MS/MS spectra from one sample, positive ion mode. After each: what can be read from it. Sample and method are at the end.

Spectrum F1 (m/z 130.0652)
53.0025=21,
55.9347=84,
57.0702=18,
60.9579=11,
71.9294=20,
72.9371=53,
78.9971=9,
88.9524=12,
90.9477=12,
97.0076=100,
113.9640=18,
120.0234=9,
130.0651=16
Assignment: Composition C9H8N+; not identified further. Possibly formed in the source. RT 6.5 min.

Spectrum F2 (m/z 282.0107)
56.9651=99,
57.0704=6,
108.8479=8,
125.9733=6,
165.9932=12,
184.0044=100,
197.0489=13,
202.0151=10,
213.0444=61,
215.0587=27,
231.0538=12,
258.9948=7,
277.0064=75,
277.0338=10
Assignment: Likely calcium adduct ion: CaC10H12NO4S+. Confidence 0.72. RT 6.7 min.

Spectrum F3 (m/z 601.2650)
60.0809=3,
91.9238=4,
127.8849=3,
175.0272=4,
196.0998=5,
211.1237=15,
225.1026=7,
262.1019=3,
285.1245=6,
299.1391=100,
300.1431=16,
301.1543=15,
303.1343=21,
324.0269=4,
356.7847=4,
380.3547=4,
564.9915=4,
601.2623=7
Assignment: C33H37N4O7+; most likely C33H36N4O7 as [M+H]+. No structure assigned. Likely class: Tetrapyrroles and derivatives. Confidence 0.90. RT 9.5 min.
Annotated peaks: m/z 211.1237 C14H15N2+; m/z 225.1026 C14H13N2O+; m/z 285.1245 C16H17N2O3+; m/z 299.1391 C17H19N2O3+; m/z 301.1543 C17H21N2O3+; m/z 303.1343 C16H19N2O4+; m/z 601.2623 C33H37N4O7+ (precursor)

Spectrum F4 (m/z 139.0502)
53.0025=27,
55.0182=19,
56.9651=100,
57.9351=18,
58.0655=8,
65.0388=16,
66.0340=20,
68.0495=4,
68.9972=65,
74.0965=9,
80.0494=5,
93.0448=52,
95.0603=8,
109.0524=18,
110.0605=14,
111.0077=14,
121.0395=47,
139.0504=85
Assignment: C6H7N2O2+; most likely C6H6N2O2 as [M+H]+. No structure assigned. Confidence 0.90. RT 1.4 min.
Candidates for C6H6N2O2 [M+H]+, with the chance of each: 24% Urocanic acid, O=C(O)C=Cc1cnc[nH]1; 7% 5H-diazepine-4-carboxylic acid, O=C(O)C1=CN=NC=CC1; 6% 4H-diazepine-7-carboxylic acid, O=C(O)C1=NN=CCC=C1; 4% 1H-1,3-diazepine-7-carboxylic acid, O=C(O)C1=CC=CN=CN1; 59% not listed
Annotated peaks: m/z 53.0025 C3HO+ (C3H6N2O lost); m/z 55.0182 C3H3O+ (C3H4N2O lost); m/z 65.0388 C5H5+ (CH2N2O2 lost); m/z 66.0340 C4H4N+ (C2H3NO2 lost); m/z 68.0495 C4H6N+ (C2HNO2 lost); m/z 68.9972 C3HO2+ (C3H6N2 lost); m/z 80.0494 C5H6N+ (CHNO2 lost); m/z 93.0448 C5H5N2+ (CH2O2 lost); m/z 95.0603 C5H7N2+ (CO2 lost); m/z 121.0395 C6H5N2O+ (H2O lost); m/z 139.0504 C6H7N2O2+ (precursor)

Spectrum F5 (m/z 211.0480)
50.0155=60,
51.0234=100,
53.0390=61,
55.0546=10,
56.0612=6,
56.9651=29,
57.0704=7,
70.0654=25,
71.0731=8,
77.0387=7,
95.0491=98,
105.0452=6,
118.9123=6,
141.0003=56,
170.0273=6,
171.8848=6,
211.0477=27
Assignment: Low-mass fragments fit 105.0452 C6H5N2+, 95.0491 C6H7O+, 77.0387 C6H5+, 70.0654 C4H8N+, 57.0704 C4H9+, 55.0546 C4H7+, 53.0390 C4H5+, 51.0234 C4H3+. Possible markers: 70.0654 (proline immonium). RT 5.2 min.

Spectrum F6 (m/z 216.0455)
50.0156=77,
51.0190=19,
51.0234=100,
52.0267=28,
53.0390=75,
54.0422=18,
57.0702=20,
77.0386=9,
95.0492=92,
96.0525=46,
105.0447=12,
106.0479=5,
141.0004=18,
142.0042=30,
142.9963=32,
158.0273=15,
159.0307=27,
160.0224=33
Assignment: Low-mass fragments fit 105.0447 C6H5N2+, 95.0492 C6H7O+, 77.0386 C6H5+, 57.0702 C4H9+, 53.0390 C4H5+, 51.0234 C4H3+. RT 6.6 min.

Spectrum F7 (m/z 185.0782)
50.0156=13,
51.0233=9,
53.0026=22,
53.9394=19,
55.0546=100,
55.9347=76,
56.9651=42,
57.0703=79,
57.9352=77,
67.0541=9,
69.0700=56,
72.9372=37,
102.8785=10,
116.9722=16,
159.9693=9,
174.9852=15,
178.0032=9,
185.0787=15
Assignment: Best ion formula, uncertain: C7H14NaO4+. RT 2.9 min.

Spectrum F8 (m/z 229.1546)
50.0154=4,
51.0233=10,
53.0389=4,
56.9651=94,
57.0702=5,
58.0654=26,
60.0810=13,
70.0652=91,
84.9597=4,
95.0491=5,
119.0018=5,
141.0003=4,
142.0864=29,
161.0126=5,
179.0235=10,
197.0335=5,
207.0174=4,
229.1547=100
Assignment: Composition C11H21N2O3+; not identified further. Likely class: Carboxylic acids and derivatives. Confidence 1.00. RT 1.9 min.
Candidates for C11H20N2O3 [M]+, with the chance of each: 30% Tmap, CC(C(=O)N1CCCC1C(=O)[O-])[N+](C)(C)C; 70% not listed
Annotated peaks: m/z 51.0233 C4H3+ (C7H18N2O3 lost); m/z 53.0389 C4H5+ (C7H16N2O3 lost); m/z 57.0702 C4H9+ (C7H12N2O3 lost); m/z 58.0654 C3H8N+ (C8H13NO3 lost); m/z 60.0810 C3H10N+ (C8H11NO3 lost); m/z 70.0652 C4H8N+ (C7H13NO3 lost); m/z 95.0491 C6H7O+ (C5H14N2O2 lost); m/z 142.0864 C7H12NO2+ (C4H9NO lost); m/z 229.1547 C11H21N2O3+ (precursor)

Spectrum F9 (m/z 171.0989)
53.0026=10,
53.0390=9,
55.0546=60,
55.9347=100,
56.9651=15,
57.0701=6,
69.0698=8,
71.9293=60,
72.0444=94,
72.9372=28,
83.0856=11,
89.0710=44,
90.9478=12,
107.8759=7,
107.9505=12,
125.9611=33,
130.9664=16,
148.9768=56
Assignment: Low-mass fragments fit 57.0701 C4H9+. RT 3.7 min.

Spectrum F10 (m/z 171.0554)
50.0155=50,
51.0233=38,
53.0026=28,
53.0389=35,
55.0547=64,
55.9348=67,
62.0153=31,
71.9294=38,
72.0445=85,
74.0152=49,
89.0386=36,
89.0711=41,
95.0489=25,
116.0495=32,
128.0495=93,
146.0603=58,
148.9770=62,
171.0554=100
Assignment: Best ion formula, uncertain: C10H7N2O+. RT 5.2 min.

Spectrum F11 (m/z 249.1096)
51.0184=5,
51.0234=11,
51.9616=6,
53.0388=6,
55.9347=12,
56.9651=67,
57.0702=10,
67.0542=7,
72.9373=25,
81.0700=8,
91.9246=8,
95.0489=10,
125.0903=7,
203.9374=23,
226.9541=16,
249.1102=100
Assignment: Composition C12H18NaO4+; not identified further. This ion alone may not settle the call. Some main peaks are unassigned, so the spectrum may be mixed. RT 9.4 min.

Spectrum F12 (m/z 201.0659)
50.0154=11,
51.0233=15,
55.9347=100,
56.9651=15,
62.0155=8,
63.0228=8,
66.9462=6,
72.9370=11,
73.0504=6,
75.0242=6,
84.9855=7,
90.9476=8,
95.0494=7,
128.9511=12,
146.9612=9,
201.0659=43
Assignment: Low-mass fragments fit 95.0494 C6H7O+, 63.0228 C5H3+, 51.0233 C4H3+. RT 5.6 min.

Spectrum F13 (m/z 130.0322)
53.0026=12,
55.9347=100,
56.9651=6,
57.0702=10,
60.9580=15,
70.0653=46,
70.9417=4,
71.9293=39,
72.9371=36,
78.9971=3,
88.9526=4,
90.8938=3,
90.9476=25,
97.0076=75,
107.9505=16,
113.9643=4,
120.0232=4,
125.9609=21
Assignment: Low-mass fragments fit 70.0653 C4H8N+. Possible markers: 70.0653 (proline immonium). RT 4.3 min.

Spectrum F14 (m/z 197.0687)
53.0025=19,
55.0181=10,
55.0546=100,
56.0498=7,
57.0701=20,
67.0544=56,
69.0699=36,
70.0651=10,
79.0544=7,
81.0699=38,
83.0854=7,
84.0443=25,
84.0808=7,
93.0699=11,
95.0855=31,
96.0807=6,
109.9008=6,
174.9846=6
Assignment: Low-mass fragments fit 93.0699 C7H9+, 84.0808 C5H10N+, 84.0443 C4H6NO+, 81.0699 C6H9+, 79.0544 C6H7+, 70.0651 C4H8N+, 67.0544 C5H7+, 57.0701 C4H9+, 56.0498 C3H6N+, 55.0546 C4H7+, 55.0181 C3H3O+. Possible markers: 84.0443 (glutamate or glutamine fragment). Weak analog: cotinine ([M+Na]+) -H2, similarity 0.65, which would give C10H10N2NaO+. RT 6.0 min.

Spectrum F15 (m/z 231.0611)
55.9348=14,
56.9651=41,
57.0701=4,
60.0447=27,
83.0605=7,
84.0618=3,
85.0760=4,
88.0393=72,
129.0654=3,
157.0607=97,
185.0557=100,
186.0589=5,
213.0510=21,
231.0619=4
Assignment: [M+H]+ of C8H10N2O6; a weak lead is 2-[4-(carboxymethyl)-2,5-dioxopiperazin-1-yl]acetic acid, O=C(O)CN1CC(=O)N(CC(=O)O)CC1=O or something close to it. Likely class: Carboxylic acids and derivatives. Confidence 0.55. RT 1.6 min.
Candidates for C8H10N2O6 [M+H]+, with the chance of each: 55% 2-[4-(carboxymethyl)-2,5-dioxopiperazin-1-yl]acetic acid, O=C(O)CN1CC(=O)N(CC(=O)O)CC1=O; 45% not listed
Annotated peaks: m/z 60.0447 C2H6NO+ (C6H5NO5 lost); m/z 83.0605 C4H7N2+ (C4H4O6 lost); m/z 88.0393 C3H6NO2+ (C5H5NO4 lost); m/z 157.0607 C6H9N2O3+ (C2H2O3 lost); m/z 185.0557 C7H9N2O4+ (CH2O2 lost); m/z 213.0510 C8H9N2O5+ (H2O lost); m/z 231.0619 C8H11N2O6+ (precursor)

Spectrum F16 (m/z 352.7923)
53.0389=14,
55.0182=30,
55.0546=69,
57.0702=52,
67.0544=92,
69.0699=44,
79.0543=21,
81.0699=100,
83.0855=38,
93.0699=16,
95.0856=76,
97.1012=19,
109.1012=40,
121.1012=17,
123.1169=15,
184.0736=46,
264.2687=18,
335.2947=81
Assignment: Low-mass fragments fit 123.1169 C9H15+, 121.1012 C9H13+, 109.1012 C8H13+, 97.1012 C7H13+, 95.0856 C7H11+, 93.0699 C7H9+, 83.0855 C6H11+, 81.0699 C6H9+, 79.0543 C6H7+, 69.0699 C5H9+, 67.0544 C5H7+, 57.0702 C4H9+, 55.0546 C4H7+, 55.0182 C3H3O+, 53.0389 C4H5+. RT 15.4 min.

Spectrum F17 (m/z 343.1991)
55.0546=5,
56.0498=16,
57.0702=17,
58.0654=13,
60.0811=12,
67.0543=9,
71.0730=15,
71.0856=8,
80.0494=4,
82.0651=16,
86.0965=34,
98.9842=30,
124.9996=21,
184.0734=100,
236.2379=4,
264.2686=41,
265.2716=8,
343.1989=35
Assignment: Low-mass fragments fit 86.0965 C5H12N+, 82.0651 C5H8N+, 71.0856 C5H11+, 67.0543 C5H7+, 60.0811 C3H10N+, 58.0654 C3H8N+, 57.0702 C4H9+, 56.0498 C3H6N+. RT 9.9 min.

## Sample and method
Species: Homo sapiens
Instrument: Q Exactive
Material: plasma
Clinical group: first episode psychosis
Title: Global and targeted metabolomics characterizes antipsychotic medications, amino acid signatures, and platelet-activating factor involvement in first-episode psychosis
